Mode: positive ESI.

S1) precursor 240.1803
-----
89.060 | 0.443 (C4H9O2+)
107.071 | 0.051 (C4H11O3+ (piece *OCCOCCO))
133.086 | 0.291
151.096 | 0.046 (C6H15O4+ (piece *OCCOCCOCCO))
177.112 | 0.061 (C8H17O4+ (C2H9NO lost))
195.123 | 1.000 (C8H19O5+ (C2H7N lost))
196.126 | 0.108
-----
Likely 3,6,9,12-Tetraoxatetradecan-1-ol, CCOCCOCCOCCOCCO (C10H22O5, [M+NH4]+). Class: Organooxygen compounds. (p = 0.73). It comes off at 0.6 min.
Possible structures for C10H22O5 [M+NH4]+ (probability): 3,6,9,12-Tetraoxatetradecan-1-ol, CCOCCOCCOCCOCCO, p=0.73; not listed, p=0.27

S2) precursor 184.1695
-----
102.092 | 1.000 (C5H12NO+ (C6H10 lost))
103.095 | 0.062
113.964 | 0.044
117.980 | 0.059
125.060 | 0.053
125.107 | 0.092
126.091 | 0.367 (C7H12NO+ (C4H10 lost))
143.118 | 0.056
153.055 | 0.053
184.170 | 0.201 (C11H22NO+ (precursor))
-----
Ion C11H22NO+, likely [M+H]+ of C11H21NO; structure open. (p = 0.75). It comes off at 0.7 min.

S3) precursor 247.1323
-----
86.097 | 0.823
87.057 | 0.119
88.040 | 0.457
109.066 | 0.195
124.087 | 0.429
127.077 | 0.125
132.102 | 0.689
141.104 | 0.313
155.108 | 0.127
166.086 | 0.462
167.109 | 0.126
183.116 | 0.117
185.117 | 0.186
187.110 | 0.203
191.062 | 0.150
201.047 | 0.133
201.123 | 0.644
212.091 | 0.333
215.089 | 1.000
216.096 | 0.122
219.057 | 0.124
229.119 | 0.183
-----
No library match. Formula: undetermined. Mass differences fit C2H4O2 to 187.110, CH2O2 + H2O to 183.116. Small ions: 124.087 C6H10N3+, 86.097 C5H12N+. Possible markers: 86.097 (leucine or isoleucine immonium). It comes off at 0.7 min.

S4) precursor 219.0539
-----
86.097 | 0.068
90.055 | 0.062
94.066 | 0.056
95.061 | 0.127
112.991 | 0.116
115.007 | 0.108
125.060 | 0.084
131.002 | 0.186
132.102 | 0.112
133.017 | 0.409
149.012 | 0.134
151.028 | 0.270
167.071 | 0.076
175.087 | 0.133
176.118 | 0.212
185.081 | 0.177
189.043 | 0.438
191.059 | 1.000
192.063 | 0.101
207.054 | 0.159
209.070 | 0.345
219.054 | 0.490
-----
Reads as iron adduct ion (FeC5H15N4O2+). A better scan would help confirm this. (p = 0.87). It comes off at 0.7 min.

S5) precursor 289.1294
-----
86.097 | 0.062 (C5H12N+)
123.044 | 0.156 (C7H7O2+)
135.044 | 0.109 (C8H7O2+)
139.039 | 0.237 (C7H7O3+)
142.019 | 0.044
151.041 | 0.036
160.028 | 0.107
165.057 | 0.033
167.109 | 0.040
176.118 | 0.079 (C10H14N3+)
178.041 | 0.041
212.074 | 0.108
214.075 | 0.121
214.105 | 0.051
230.081 | 0.602 (C13H12NO3+ (CH5N3 lost))
231.084 | 0.109
232.086 | 0.055
244.089 | 0.088
257.111 | 0.218
262.096 | 0.159
271.119 | 0.109 (C14H15N4O2+ (H2O lost))
289.129 | 1.000 (C14H17N4O3+ (precursor))
-----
Ion C14H17N4O3+, likely [M+H]+ of C14H16N4O3; structure open. A better scan would help confirm this. (p = 0.72). It comes off at 0.7 min.

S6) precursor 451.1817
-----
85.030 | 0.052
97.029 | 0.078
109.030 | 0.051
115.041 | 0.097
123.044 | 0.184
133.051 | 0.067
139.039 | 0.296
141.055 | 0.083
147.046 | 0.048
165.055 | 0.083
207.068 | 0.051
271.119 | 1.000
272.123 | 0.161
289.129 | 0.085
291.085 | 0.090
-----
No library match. Formula: undetermined. Mass differences fit C6H12O6 to 271.119. Small ions: 141.055 C7H9O3+, 139.039 C7H7O3+, 133.051 C6H5N4+, 123.044 C7H7O2+, 97.029 C5H5O2+. It comes off at 0.6 min.

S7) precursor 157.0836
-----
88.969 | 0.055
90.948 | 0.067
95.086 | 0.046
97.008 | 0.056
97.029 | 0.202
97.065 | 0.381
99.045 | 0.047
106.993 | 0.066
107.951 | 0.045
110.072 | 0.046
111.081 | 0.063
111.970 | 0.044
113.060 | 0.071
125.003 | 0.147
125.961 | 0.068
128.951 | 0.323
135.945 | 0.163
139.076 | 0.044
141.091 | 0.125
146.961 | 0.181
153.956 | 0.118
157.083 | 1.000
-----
Tentative composition C6H14NaO3+. This spectrum alone may not be enough to confirm it. It comes off at 0.7 min.

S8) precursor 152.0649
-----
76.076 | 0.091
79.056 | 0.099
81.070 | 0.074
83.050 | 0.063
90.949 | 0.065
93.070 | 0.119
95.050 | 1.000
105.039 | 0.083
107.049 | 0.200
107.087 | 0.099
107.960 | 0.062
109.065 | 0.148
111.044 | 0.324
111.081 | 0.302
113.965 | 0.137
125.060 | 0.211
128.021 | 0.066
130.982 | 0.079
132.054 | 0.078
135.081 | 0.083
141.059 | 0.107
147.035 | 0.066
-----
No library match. Formula: undetermined. Small ions: 93.070 C7H9+, 81.070 C6H9+. It comes off at 0.7 min.

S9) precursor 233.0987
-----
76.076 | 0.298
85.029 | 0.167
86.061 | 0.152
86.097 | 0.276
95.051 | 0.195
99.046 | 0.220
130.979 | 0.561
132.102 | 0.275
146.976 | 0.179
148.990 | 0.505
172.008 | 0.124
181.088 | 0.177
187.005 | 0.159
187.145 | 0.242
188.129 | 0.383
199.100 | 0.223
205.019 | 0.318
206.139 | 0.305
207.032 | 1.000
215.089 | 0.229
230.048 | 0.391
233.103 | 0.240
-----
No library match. Formula: undetermined. Mass differences fit H2O to 215.089. It comes off at 0.7 min.

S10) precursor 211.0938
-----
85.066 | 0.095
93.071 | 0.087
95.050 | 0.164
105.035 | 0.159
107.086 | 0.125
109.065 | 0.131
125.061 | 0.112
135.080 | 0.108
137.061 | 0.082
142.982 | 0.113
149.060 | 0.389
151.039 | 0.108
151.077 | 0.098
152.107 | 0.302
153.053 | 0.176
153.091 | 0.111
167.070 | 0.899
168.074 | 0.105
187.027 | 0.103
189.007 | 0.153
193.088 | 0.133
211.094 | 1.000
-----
Tentative composition C9H16NaO4+. A better scan would help confirm this. It comes off at 0.7 min.

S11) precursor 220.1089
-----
82.066 | 0.200 (C5H8N+)
86.097 | 0.176
90.055 | 0.160 (C3H8NO2+)
94.066 | 0.222 (C6H8N+)
95.061 | 0.751 (C5H7N2+)
96.064 | 0.052
130.065 | 0.101 (C9H8N+ (C2H6N2O2 lost))
132.046 | 0.046
132.081 | 0.098 (C9H10N+ (C2H4N2O2 lost))
132.102 | 0.221
157.078 | 0.058
158.060 | 0.228 (C10H8NO+ (CH6N2O lost))
173.128 | 0.145
175.087 | 0.733 (C10H11N2O+ (CH3NO lost))
176.095 | 0.060
176.118 | 1.000 (C10H14N3+ (CO2 lost))
177.122 | 0.157
181.072 | 0.130
184.097 | 0.051
185.081 | 0.101
191.059 | 0.077
202.107 | 0.063
-----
Ion C11H14N3O2+, likely [M+H]+ of C11H13N3O2; structure open. (p = 0.77). It comes off at 0.6 min.

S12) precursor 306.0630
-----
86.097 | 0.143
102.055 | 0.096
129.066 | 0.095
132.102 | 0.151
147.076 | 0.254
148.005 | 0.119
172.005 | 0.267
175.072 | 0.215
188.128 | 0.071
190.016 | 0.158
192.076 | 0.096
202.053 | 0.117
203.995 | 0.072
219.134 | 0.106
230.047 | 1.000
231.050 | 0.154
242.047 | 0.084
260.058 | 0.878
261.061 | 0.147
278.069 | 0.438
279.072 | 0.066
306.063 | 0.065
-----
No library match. Formula: undetermined. Mass differences fit CO to 278.069, CH2O2 to 260.058. Small ions: 132.102 C6H14NO2+, 102.055 C4H8NO2+, 86.097 C5H12N+. It comes off at 0.6 min.

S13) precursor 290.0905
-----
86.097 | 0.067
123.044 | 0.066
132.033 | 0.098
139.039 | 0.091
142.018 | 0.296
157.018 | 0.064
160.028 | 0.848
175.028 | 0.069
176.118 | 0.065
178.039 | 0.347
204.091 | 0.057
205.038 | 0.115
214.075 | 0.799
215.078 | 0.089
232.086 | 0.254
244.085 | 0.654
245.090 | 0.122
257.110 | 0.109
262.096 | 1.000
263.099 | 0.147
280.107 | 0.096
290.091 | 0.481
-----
Likely metal adduct ion. (p = 0.57). It comes off at 0.6 min.

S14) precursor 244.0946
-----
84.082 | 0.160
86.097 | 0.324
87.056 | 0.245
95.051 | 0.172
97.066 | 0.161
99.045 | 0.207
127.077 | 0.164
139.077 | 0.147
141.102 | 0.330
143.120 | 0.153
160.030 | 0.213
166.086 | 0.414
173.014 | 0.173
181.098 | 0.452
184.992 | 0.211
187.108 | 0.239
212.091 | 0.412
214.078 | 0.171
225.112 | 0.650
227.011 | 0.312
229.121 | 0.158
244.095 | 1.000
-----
Tentative composition C9H19KNO4+. This ion alone may not settle the call. It comes off at 0.6 min.

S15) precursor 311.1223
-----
84.045 | 0.350 (C4H6NO+)
95.051 | 0.188
119.050 | 0.115
120.082 | 0.079
121.041 | 0.144
123.046 | 0.325
130.051 | 0.138 (C5H8NO3+)
136.076 | 1.000 (C8H10NO+)
139.050 | 0.281 (C6H7N2O2+)
147.046 | 0.177
165.054 | 0.972 (C9H9O3+)
166.059 | 0.121
180.088 | 0.900
182.081 | 0.925 (C9H12NO3+)
183.087 | 0.080
202.089 | 0.145
210.008 | 0.162
225.112 | 0.336 (C12H17O4+ (C2H2N2O2 lost))
230.143 | 0.140
248.095 | 0.135
293.119 | 0.152
311.124 | 0.601 (C14H19N2O6+ (precursor))
-----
Tentative composition C14H19N2O6+. A better scan would help confirm this. (p = 0.51). It comes off at 0.6 min.
Possible structures for C14H18N2O6 [M+H]+ (probability): Glutamyltyrosine, NC(CCC(=O)NC(Cc1ccc(O)cc1)C(=O)O)C(=O)O, p=0.21; not listed, p=0.79

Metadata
Listed for the study as a whole: Homo sapiens, environmental samples
Instrument: Orbitrap (Q-Exactive)
Preparation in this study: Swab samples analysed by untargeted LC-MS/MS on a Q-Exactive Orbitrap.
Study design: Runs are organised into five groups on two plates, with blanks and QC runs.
Material: swab
